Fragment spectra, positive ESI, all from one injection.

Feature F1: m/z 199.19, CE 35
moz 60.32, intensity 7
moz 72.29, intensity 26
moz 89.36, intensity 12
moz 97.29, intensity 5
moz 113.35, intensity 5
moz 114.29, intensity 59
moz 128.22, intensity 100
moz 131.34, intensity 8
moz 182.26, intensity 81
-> Tentative composition C10H23N4+. The call may need more than this one scan. Retention time: 12.9 min.

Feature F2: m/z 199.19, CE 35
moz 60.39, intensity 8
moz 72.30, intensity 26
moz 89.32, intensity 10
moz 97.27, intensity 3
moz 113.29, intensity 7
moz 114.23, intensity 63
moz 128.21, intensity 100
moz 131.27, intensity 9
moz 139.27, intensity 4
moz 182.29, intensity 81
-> Tentative composition C10H23N4+. The call may need more than this one scan. Retention time: 13.0 min.

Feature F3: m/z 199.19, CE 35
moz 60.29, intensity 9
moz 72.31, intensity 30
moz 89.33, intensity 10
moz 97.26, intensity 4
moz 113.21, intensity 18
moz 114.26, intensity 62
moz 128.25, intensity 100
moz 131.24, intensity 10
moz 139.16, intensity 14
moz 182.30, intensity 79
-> Tentative composition C10H23N4+. The call may need more than this one scan. Retention time: 13.1 min.

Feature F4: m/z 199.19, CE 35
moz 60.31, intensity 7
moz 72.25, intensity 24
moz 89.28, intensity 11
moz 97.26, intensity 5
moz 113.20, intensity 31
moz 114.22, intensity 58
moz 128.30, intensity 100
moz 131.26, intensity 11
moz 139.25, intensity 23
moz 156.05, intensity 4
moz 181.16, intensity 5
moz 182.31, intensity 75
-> Tentative composition C10H23N4+. The call may need more than this one scan. Retention time: 13.1 min.

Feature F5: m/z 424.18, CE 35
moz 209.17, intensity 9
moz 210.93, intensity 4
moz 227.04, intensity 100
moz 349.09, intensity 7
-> Tentative composition C17H30NO11+. The call may need more than this one scan. (p = 0.80). Retention time: 13.3 min.
Chance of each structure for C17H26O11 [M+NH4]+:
- COc1cc(C(O)C(O)CO)cc(OC)c1OC1OC(CO)C(O)C(O)C1O (0.11)
- COc1cc(C(O)C(CO)OC2OC(CO)C(O)C(O)C2O)cc(OC)c1O (0.09)
- COc1cc(C(OC2OC(CO)C(O)C(O)C2O)C(O)CO)cc(OC)c1O (0.09)
- something else (0.71)

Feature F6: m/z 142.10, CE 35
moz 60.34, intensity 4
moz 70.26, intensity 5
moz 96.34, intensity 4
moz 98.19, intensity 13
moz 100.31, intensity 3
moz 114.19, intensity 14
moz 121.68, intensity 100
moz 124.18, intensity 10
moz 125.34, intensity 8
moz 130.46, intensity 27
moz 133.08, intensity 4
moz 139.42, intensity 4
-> Tentative composition C6H12N3O+. The call may need more than this one scan. Retention time: 13.3 min.

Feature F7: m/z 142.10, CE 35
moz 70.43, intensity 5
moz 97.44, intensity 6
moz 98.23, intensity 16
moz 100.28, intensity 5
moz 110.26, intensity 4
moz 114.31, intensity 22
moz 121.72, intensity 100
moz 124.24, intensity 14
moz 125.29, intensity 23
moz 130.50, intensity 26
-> Tentative composition C6H12N3O+. The call may need more than this one scan. Retention time: 13.5 min.

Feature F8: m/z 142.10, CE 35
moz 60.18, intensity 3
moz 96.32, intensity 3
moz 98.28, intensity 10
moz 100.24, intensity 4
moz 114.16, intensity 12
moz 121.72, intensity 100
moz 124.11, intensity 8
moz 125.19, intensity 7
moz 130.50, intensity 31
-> Tentative composition C6H12N3O+. The call may need more than this one scan. Retention time: 13.6 min.

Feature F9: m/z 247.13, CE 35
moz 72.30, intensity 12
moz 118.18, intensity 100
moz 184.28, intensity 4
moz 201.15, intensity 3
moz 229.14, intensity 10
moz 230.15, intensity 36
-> Tentative composition C10H19N2O5+. The call may need more than this one scan. Retention time: 13.6 min.

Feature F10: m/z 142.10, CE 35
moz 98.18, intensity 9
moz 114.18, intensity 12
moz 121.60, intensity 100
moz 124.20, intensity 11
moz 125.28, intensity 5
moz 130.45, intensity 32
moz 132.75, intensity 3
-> Tentative composition C6H12N3O+. The call may need more than this one scan. Retention time: 13.7 min.

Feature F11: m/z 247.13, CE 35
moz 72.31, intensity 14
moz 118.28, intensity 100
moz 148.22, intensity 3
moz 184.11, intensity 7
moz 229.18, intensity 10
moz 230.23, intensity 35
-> Tentative composition C10H19N2O5+. The call may need more than this one scan. Retention time: 13.7 min.

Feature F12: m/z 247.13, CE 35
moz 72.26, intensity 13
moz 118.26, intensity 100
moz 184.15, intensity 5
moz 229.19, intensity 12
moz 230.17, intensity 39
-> Tentative composition C10H19N2O5+. The call may need more than this one scan. Retention time: 13.8 min.

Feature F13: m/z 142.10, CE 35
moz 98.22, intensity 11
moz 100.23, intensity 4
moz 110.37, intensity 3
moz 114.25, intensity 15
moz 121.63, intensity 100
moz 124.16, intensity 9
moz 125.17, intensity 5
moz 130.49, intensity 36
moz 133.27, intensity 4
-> Tentative composition C6H12N3O+. The call may need more than this one scan. Retention time: 13.8 min.

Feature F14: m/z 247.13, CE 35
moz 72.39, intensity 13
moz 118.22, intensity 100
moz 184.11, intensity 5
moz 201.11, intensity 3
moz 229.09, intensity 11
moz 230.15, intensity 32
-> Tentative composition C10H19N2O5+. The call may need more than this one scan. Retention time: 13.8 min.

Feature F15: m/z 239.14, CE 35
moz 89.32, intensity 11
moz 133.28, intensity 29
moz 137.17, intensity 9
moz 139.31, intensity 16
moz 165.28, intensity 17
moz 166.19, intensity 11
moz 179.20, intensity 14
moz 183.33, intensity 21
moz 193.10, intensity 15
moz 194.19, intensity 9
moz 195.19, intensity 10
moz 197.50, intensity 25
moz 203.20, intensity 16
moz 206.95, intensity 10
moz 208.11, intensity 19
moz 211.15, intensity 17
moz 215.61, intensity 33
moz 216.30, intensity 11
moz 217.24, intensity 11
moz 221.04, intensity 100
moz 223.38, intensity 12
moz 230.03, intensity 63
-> Tentative composition C12H19N2O3+. The call may need more than this one scan. Retention time: 13.9 min.

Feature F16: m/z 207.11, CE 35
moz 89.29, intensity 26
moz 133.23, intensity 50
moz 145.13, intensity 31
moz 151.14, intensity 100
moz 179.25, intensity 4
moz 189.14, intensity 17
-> Tentative composition C11H15N2O2+. The call may need more than this one scan. Retention time: 14.1 min.

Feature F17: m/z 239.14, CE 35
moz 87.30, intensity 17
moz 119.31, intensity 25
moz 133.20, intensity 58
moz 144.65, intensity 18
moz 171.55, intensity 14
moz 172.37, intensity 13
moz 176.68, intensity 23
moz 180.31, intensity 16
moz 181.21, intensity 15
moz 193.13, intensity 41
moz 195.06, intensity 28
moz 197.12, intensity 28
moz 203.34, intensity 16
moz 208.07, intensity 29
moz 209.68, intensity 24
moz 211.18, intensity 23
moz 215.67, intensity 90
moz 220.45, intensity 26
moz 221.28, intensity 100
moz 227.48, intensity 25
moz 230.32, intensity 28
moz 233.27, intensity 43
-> Tentative composition C12H19N2O3+. The call may need more than this one scan. Retention time: 14.2 min.

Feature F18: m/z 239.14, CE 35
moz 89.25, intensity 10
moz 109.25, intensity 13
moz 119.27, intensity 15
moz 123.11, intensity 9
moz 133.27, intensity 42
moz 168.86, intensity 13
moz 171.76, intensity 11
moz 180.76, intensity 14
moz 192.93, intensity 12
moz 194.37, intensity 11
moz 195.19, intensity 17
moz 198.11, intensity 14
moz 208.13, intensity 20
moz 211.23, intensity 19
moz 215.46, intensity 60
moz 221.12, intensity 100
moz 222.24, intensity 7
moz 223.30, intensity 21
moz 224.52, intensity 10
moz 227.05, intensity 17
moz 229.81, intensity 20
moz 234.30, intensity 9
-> Tentative composition C12H19N2O3+. The call may need more than this one scan. Retention time: 14.2 min.

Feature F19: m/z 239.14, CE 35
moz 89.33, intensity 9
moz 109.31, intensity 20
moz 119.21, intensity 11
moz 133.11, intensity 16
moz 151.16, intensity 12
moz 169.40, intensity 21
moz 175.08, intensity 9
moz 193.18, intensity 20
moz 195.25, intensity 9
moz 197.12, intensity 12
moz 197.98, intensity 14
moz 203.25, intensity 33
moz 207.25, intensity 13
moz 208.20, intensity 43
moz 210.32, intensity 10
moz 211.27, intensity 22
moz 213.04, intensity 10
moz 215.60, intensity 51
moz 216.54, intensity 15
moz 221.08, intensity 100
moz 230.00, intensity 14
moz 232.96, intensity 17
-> Tentative composition C12H19N2O3+. The call may need more than this one scan. Retention time: 14.2 min.

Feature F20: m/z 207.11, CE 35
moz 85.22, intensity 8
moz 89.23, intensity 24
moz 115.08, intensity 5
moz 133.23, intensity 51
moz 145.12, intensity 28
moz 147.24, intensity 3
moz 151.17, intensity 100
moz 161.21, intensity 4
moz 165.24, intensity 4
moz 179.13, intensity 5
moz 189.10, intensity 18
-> Tentative composition C11H15N2O2+. The call may need more than this one scan. Retention time: 14.2 min.

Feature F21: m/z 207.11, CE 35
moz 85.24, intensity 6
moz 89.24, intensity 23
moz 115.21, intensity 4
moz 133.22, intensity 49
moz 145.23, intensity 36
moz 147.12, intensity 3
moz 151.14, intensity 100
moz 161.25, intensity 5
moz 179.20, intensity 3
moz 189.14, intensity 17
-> Tentative composition C11H15N2O2+. The call may need more than this one scan. Retention time: 14.3 min.

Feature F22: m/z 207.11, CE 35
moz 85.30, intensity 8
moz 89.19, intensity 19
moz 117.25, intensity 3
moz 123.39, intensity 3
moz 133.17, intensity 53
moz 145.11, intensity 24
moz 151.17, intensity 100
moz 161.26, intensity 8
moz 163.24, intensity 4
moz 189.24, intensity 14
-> Tentative composition C11H15N2O2+. The call may need more than this one scan. Retention time: 14.3 min.

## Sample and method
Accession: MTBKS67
